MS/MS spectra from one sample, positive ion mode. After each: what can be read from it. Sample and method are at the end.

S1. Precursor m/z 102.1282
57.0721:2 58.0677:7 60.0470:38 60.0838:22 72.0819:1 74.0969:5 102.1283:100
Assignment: Best ion formula, uncertain: C6H16N+. Elutes at 10.1 min.

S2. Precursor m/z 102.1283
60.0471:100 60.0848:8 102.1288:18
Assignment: Best ion formula, uncertain: C6H16N+. Some main peaks are unassigned, so the spectrum may be mixed. Elutes at 13.1 min.

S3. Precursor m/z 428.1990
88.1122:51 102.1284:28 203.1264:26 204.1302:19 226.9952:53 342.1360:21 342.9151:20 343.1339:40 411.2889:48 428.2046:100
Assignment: Low-mass fragments fit 102.1284 C6H16N+, 88.1122 C5H14N+. Formula: undetermined. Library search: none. Elutes at 11.9 min.

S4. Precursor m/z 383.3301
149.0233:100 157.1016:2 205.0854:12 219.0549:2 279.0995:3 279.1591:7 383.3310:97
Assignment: Best ion formula, uncertain: C27H43O+. This spectrum alone may not be enough to confirm it. Some main peaks are unassigned, so the spectrum may be mixed. Elutes at 17.1 min.

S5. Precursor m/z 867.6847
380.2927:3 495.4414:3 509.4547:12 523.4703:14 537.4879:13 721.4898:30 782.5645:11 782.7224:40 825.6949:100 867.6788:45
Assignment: Best ion formula, uncertain: C53H96KO6+. Another ion of the same compound would help confirm this. Elutes at 10.1 min.

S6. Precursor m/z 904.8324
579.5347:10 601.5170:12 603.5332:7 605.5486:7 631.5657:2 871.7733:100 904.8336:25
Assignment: Best ion formula, uncertain: C57H110NO6+. Some main peaks are unassigned, so the spectrum may be mixed. Elutes at 10.8 min.

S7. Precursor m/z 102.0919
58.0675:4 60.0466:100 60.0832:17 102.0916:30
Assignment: Best ion formula, uncertain: C5H12NO+. Some main peaks are unassigned, so the spectrum may be mixed. Elutes at 14.2 min.

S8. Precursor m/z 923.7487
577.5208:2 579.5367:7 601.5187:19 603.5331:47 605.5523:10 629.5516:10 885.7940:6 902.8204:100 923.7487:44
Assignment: Composition C57H104KO6+; not identified further. Another ion of the same compound would help confirm this. Elutes at 10.6 min.

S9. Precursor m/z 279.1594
57.0723:3 121.0286:14[C7H5O2+ (loss of C9H18O2)] 149.0231:100[C8H5O3+ (loss of C8H18O)] 149.8223:7 150.0080:3 205.0856:16[C12H13O3+ (loss of C4H10O)] 279.1594:13[C16H23O4+ (precursor)]
Assignment: Likely Dibutyl phthalate, CCCCOC(=O)c1ccccc1C(=O)OCCCC or a close isomer (C16H22O4, [M+H]+). Likely class: Benzene and substituted derivatives. Elutes at 11.4 min.
Chance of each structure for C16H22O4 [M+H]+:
- Dibutyl phthalate, CCCCOC(=O)c1ccccc1C(=O)OCCCC (75%)
- Diisobutyl phthalate, CC(C)COC(=O)c1ccccc1C(=O)OCC(C)C (7%)
- other (18%)

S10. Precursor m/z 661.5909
293.2428:3 369.3513:75[C27H45+] 656.6321:12 661.5865:100[C44H78NaO2+ (precursor)]
Assignment: Tentatively the lipid CE 17:0 (C44H78O2, [M+Na]+). Another ion of the same compound would help confirm this. Elutes at 11.1 min.

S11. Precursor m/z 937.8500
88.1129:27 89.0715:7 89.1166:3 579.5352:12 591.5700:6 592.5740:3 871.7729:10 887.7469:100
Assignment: Low-mass fragments fit 89.0715 C3H9N2O+, 88.1129 C5H14N+. Formula: undetermined. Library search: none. Elutes at 10.9 min.

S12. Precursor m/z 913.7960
59.0627:2 293.2282:2 311.2368:3 313.2743:4 551.5039:90[C35H67O4+] 609.8652:2 623.5023:45[C36H67N2O6+] 879.7430:10 896.7719:100[C57H102NO6+ (loss of NH3)] 913.7954:44[C57H105N2O6+ (precursor)]
Assignment: Best ion formula, uncertain: C57H105N2O6+. Elutes at 10.2 min.

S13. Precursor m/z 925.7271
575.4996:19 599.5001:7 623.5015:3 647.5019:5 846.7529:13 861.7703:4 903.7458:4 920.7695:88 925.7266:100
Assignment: Composition C59H98NaO6+; not identified further. Another ion of the same compound would help confirm this. Elutes at 10.1 min.

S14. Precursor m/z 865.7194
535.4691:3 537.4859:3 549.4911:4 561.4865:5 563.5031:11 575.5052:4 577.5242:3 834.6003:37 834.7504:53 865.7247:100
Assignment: Best ion formula, uncertain: C54H98NaO6+. Another ion of the same compound would help confirm this. Elutes at 10.3 min.

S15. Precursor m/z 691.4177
301.1410:34[C16H22NaO4+] 413.2662:100 429.2366:4 429.3734:6[C29H49O2+] 691.4168:28[C40H60NaO8+ (precursor)]
Assignment: Best ion formula, uncertain: C40H60NaO8+. Elutes at 11.3 min.

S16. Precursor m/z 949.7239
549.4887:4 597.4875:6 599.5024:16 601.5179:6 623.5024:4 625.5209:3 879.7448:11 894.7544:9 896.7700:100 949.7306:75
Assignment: Composition C61H98NaO6+; not identified further. Another ion of the same compound would help confirm this. Some main peaks are unassigned, so the spectrum may be mixed. Elutes at 10.1 min.

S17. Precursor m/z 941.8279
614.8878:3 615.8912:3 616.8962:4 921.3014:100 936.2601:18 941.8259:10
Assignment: Best ion formula, uncertain: C59H109N2O6+. Another ion of the same compound would help confirm this. Some main peaks are unassigned, so the spectrum may be mixed. Elutes at 10.4 min.

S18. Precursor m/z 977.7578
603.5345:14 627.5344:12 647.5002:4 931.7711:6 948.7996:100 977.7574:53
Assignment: Best ion formula, uncertain: C63H102NaO6+. Another ion of the same compound would help confirm this. Some main peaks are unassigned, so the spectrum may be mixed. Elutes at 10.3 min.

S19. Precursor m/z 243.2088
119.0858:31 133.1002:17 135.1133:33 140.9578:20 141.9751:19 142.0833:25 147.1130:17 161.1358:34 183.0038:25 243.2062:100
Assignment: Low-mass fragments fit 133.1002 C10H13+. Formula: undetermined. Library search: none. Elutes at 11.1 min.

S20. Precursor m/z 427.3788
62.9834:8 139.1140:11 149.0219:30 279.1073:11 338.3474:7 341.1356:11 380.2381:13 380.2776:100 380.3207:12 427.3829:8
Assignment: Best ion formula, uncertain: C26H51O4+. This spectrum alone may not be enough to confirm it. Some main peaks are unassigned, so the spectrum may be mixed. Elutes at 10.1 min.

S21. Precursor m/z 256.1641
127.0866:44[C6H11N2O+ (loss of C6H11NO2)] 149.9696:8 155.0810:8[C7H11N2O2+ (loss of C5H11NO)] 163.0746:100[C10H11O2+ (loss of C2H11N3O)] 172.9870:18 173.1273:7[C8H17N2O2+ (loss of C4H5NO)] 213.9651:9 214.1543:25[C10H20N3O2+ (loss of C2H2O)] 239.1386:99[C12H19N2O3+ (loss of NH3)] 256.1668:66[C12H22N3O3+ (precursor)]
Assignment: Best ion formula, uncertain: C12H22N3O3+. Elutes at 12.2 min.

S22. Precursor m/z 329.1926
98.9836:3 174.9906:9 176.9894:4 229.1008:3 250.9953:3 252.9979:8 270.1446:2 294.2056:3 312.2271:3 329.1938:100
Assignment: Formula: undetermined. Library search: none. Elutes at 11.5 min.

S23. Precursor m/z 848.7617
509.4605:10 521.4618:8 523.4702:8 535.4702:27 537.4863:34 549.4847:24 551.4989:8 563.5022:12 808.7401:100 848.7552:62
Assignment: Best ion formula, uncertain: C53H100NO6+. The selected precursor is its M+2 isotope peak. Elutes at 10.2 min.

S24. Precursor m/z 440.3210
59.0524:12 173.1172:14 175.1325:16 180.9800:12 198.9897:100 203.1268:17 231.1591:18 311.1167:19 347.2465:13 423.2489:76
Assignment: Formula: undetermined. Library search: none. Elutes at 12.5 min.

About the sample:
Organism: Mus musculus
Time: 1 year old
Material: retinal tissue
Genotype: Abca1/Abcg1 double knockout, rod specific
Title: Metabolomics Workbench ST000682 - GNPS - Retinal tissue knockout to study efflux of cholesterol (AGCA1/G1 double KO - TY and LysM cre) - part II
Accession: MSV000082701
